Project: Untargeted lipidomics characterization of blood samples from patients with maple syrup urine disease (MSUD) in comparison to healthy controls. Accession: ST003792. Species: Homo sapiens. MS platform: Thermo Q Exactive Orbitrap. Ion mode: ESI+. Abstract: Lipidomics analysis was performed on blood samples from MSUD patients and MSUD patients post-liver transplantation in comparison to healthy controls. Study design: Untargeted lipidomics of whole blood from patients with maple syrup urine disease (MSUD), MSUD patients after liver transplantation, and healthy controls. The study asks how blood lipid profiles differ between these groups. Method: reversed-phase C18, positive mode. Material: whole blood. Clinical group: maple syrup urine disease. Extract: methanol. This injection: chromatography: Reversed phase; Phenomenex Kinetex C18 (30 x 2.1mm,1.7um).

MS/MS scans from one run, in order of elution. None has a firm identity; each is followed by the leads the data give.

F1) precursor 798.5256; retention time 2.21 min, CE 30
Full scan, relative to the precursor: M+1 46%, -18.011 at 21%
657.922 8
184.073 100 C5H15NO4P+
131.086 8 C10H11+
121.101 9 C9H13+
109.101 9 C8H13+
81.070 14 C6H9+
Interpretation: Tentative composition C43H77NO10P+.

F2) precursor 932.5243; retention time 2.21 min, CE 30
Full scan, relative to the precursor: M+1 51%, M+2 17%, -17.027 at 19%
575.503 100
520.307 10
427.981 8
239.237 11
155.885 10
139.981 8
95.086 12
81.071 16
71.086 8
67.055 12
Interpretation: Tentative composition C43H84NO16P2+.

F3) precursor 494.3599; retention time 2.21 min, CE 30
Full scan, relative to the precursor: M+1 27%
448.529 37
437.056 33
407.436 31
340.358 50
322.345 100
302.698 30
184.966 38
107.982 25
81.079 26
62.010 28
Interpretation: Composition C25H53NO6P+; not identified further. A better scan would help confirm this. Much of the strong signal is not assigned to this ion.
